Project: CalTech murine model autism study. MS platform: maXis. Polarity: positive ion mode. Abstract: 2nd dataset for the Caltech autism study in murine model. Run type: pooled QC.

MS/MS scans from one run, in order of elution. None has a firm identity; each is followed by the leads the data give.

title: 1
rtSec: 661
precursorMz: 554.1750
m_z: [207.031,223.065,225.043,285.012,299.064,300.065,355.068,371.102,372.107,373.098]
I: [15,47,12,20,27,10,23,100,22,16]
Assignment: Reads as siloxane background ion. Confidence 0.95.

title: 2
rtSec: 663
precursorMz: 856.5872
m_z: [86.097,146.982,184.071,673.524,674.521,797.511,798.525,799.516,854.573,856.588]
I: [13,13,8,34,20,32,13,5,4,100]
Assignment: Ion formula C48H84NNaO8P+; adduct and structure open. Class: Glycerophospholipids. A better scan would help confirm this. Confidence 0.95.
Annotated peaks: 86.097 C5H12N+; 146.982 C2H5NaO4P+; 797.511 C45H75NaO8P+ loss of C3H9N; 856.588 precursor

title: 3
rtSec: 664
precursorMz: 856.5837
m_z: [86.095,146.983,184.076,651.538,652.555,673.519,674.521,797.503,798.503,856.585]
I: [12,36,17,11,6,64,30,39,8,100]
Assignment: Ion C48H84NNaO8P+, likely [M+Na]+ of C48H84NO8P; structure open. Class: Glycerophospholipids. Confidence 0.75.
Annotated peaks: 86.095 C5H12N+; 184.076 C12H10NO+; 797.503 C45H75NaO8P+ loss of C3H9N; 798.503 C44H74NNaO8P+ loss of C4H10; 856.585 precursor

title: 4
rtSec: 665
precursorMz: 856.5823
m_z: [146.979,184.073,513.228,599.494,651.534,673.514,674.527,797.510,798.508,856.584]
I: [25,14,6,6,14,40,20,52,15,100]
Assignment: A weak lead: PC 40:6, C48H84NO8P, [M+Na]+. Confidence 0.52.
Annotated peaks: 797.510 C45H75NaO8P+ loss of C3H9N; 798.508 C44H74NNaO8P+ loss of C4H10; 856.584 precursor

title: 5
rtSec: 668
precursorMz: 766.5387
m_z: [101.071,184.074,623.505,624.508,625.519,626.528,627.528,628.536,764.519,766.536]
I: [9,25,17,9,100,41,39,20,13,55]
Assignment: Ion formula C43H77NO8P+; adduct and structure open. Class: Glycerophospholipids. A better scan would help confirm this. Confidence 0.97.
Annotated peaks: 623.505 C41H67O4+; 624.508 C37H71NO4P+; 625.519 C41H69O4+; 626.528 C37H73NO4P+; 766.536 precursor

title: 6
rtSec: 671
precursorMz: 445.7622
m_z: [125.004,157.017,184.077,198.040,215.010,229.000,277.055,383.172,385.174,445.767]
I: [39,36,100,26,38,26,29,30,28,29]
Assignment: No annotation.

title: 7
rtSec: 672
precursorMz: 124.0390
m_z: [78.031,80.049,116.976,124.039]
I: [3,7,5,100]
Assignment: Ion C6H6NO2+, likely [M+H]+ of C6H5NO2; structure open.

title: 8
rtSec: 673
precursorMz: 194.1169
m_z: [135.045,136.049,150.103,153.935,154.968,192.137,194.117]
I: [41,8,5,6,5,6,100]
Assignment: Tentative composition C11H16NO2+. Confidence 0.88.
Annotated peaks: 135.045 C8H7O2+ loss of C3H9N; 194.117 precursor

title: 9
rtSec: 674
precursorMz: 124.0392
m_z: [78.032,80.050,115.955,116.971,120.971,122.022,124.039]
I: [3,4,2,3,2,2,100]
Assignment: Tentatively nicotinic acid, O=C(O)c1cccnc1 (C6H5NO2, [M+H]+).

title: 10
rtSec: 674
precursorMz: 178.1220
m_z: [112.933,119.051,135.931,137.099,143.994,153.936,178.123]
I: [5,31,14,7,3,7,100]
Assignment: Ion formula C11H16NO+; adduct and structure open. A better scan would help confirm this.

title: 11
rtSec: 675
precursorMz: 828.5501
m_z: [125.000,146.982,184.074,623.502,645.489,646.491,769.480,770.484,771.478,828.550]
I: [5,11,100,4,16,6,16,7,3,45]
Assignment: Tentative composition C46H80NNaO8P+. Class: Glycerophospholipids. Confidence 0.89.
Annotated peaks: 146.982 C2H5NaO4P+; 769.480 C43H71NaO8P+ loss of C3H9N; 828.550 precursor

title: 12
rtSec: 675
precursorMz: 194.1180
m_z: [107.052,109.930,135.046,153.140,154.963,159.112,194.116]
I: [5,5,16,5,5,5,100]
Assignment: Tentative composition C11H16NO2+.

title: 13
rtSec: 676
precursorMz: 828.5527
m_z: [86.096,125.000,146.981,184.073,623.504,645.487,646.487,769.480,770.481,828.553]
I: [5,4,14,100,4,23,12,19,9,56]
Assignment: Tentative composition C46H80NNaO8P+. Class: Glycerophospholipids. Confidence 0.89.
Annotated peaks: 86.096 C5H12N+; 146.981 C2H5NaO4P+; 769.480 C43H71NaO8P+ loss of C3H9N; 828.553 precursor

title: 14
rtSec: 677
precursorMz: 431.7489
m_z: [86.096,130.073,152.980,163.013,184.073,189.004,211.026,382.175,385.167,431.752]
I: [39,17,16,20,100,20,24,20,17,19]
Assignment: Unknown.

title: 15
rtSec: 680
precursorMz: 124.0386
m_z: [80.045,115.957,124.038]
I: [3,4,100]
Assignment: Ion formula C6H6NO2+; adduct and structure open. A better scan would help confirm this.
